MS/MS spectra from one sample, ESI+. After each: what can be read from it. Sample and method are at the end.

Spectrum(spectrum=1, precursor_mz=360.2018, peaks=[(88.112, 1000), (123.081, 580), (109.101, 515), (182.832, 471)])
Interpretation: Tentative composition C17H30NO7+. Another ion of the same compound would help confirm this. The spectrum may be mixed. Observed at 4.8 min. Energy setting: 30.
Annotated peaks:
- 88.112 C5H14N+
- 109.101 C8H13+
- 123.081 C8H11O+

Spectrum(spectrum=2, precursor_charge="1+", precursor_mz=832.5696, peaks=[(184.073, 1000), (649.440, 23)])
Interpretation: Tentative composition C44H83NO11P+. Observed at 4.8 min. Energy setting: 30.
Annotated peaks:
- 184.073 C5H15NO4P+
Candidates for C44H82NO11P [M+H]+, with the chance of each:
- p-isopgf2-pc, CCCCCCCCCCCCCCCC(=O)OCC(COP(=O)([O-])OCC[N+](C)(C)C)OC(=O)CCCC=CCC1C(O)CC(O)C1C=CC(O)CCCCC 0.10
- CCCCCCCCCCCCCCCC(=O)OC(COC(=O)CCCCCCC1C(O)CC(=O)C1C=CC(O)CCCCC)COP(=O)([O-])OCC[N+](C)(C)C 0.03
- other 0.87

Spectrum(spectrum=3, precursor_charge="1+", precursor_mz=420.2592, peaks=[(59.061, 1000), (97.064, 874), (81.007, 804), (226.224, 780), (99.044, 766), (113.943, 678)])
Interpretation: Tentative composition C20H38NO8+. This scan alone may not settle the call. Much of the strong signal is not assigned to this ion. Observed at 4.8 min. Energy setting: 30.

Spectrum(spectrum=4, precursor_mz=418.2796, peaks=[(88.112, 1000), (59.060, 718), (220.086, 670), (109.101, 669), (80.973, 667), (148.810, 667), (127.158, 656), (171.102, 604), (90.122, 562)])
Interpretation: Tentative composition C21H40NO7+. This scan alone may not settle the call. Much of the strong signal is not assigned to this ion. The spectrum may be mixed. Observed at 4.8 min. Energy setting: 30.

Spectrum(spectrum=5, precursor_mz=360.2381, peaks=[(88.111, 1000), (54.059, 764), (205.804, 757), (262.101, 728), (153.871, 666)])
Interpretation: Tentative composition C18H34NO6+. This scan alone may not settle the call. Much of the strong signal is not assigned to this ion. The spectrum may be mixed. Observed at 4.8 min. Energy setting: 30.

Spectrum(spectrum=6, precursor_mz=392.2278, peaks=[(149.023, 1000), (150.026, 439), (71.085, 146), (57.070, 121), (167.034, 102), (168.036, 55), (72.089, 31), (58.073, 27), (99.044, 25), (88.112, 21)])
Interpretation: Tentative composition C18H34NO8+. The call may need more than this one scan. The spectrum may be mixed. Observed at 4.8 min. Energy setting: 30.
Annotated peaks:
- 57.070 C4H9+
- 71.085 C5H11+
- 149.023 C8H5O3+
- 167.034 C8H7O4+

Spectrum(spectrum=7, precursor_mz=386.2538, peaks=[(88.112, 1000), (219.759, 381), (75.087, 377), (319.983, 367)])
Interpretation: Tentative composition C20H36NO6+. This scan alone may not settle the call. Much of the strong signal is not assigned to this ion. The spectrum may be mixed. Observed at 4.8 min. Energy setting: 30.

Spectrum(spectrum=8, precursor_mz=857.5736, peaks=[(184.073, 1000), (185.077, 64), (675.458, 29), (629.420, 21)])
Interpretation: Tentative composition C46H83NO11P+. What was isolated is the M+1 isotope of that ion. Observed at 4.8 min. Energy setting: 30.

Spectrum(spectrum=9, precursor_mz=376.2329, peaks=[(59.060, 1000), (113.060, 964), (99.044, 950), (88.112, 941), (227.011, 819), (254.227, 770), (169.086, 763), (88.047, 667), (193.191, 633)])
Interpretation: Tentative composition C18H34NO7+. This scan alone may not settle the call. Much of the strong signal is not assigned to this ion. Observed at 4.8 min. Energy setting: 30.

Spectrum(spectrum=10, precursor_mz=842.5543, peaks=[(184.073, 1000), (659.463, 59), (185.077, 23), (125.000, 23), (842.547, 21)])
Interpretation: Tentative composition C45H81NO11P+. The spectrum may be mixed. Observed at 4.8 min. Energy setting: 30.
Annotated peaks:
- 184.073 C5H15NO4P+
- 659.463 C36H68O8P+
- 842.547 C45H81NO11P+ (precursor)

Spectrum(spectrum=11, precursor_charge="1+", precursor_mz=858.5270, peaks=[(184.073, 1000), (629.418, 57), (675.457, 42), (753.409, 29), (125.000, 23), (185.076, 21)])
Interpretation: Tentative composition C46H78NNaO10P+. Another ion of the same compound would help confirm this. Observed at 4.8 min. Energy setting: 30.

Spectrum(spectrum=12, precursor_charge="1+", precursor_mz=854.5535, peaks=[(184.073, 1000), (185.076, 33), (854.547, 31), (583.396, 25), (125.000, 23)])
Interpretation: Tentative composition C46H81NO11P+. Observed at 4.8 min. Energy setting: 30.
Annotated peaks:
- 184.073 C5H15NO4P+
- 854.547 C46H81NO11P+ (precursor)

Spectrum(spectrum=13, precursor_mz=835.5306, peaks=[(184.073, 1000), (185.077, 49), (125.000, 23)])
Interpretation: Ion C46H77NO10P+, likely [M+H]+ of C46H76NO10P; structure open. What was isolated is the M+1 isotope of that ion. Observed at 4.8 min. Energy setting: 30.

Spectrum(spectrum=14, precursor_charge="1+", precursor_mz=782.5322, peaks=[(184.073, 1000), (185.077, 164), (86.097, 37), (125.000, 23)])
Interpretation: Tentative composition C43H77NO9P+. Observed at 4.8 min. Energy setting: 30.
Annotated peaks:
- 184.073 C5H15NO4P+

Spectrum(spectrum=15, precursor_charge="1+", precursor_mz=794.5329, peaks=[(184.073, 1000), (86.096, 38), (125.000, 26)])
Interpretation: Likely the lipid PC 36:6;O (C44H76NO9P, [M+H]+). Observed at 4.8 min. Energy setting: 30.
Annotated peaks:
- 184.073 C5H15NO4P+

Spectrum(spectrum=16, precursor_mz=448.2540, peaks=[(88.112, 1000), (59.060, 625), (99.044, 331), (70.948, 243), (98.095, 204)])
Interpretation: Small ions: 99.044 C5H7O2+, 88.112 C5H14N+, 59.060 C2H7N2+. No confident formula. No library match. The spectrum may be mixed. Observed at 4.8 min. Energy setting: 30.

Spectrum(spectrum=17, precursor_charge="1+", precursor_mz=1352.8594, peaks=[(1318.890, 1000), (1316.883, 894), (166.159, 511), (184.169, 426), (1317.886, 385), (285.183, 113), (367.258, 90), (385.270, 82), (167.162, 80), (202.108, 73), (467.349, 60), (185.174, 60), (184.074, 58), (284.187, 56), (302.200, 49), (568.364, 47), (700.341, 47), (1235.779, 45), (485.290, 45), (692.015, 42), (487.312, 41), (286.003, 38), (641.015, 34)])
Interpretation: Mass differences fit HCl to 1316.883. Small ions: 166.159 C11H20N+. No confident formula. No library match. Observed at 4.8 min. Energy setting: 30.

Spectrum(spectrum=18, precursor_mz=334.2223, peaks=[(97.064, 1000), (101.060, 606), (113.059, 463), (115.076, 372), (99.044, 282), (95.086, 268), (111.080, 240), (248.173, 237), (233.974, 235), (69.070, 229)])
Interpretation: Ion C16H32NO6+, likely [M+NH4]+ of C16H28O6; structure open. The spectrum may be mixed. Observed at 4.8 min. Energy setting: 30.
Annotated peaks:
- 69.070 C5H9+
- 95.086 C7H11+
- 97.064 C6H9O+
- 99.044 C5H7O2+
- 101.060 C5H9O2+
- 111.080 C7H11O+
- 113.059 C6H9O2+
- 115.076 C6H11O2+

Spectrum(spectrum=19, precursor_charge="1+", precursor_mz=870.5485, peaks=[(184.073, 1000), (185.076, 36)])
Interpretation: Tentative composition C46H81NO12P+. Observed at 4.8 min. Energy setting: 30.
Annotated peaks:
- 184.073 C5H15NO4P+
Candidates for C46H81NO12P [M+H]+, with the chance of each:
- CCCCCC(O)C=CC1C(=O)CC(O)C1CCCCCCC(=O)OCC(COP(=O)(O)OCC[N+](C)(C)C)OC(=O)CCCCCCCCc1oc(CCC)c(C)c1C 0.06
- CCCCCC(O)C=CC1C(=O)CC(O)C1CCCCCCC(=O)OC(COC(=O)CCCCCCCCc1oc(CCC)c(C)c1C)COP(=O)(O)OCC[N+](C)(C)C 0.06
- other 0.88

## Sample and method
Source: Caenorhabditis elegans
Instrument: Thermo Orbitrap ID-X Tribrid
Material: whole worms (day 1 adults)
Genotype: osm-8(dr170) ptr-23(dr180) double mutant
Method: positive mode lipidomics, C18
Time: day 1 adult
Medium: NGM plates with OP50, 51 mM NaCl
Sample: sample source: C.Elegans tissue
Project: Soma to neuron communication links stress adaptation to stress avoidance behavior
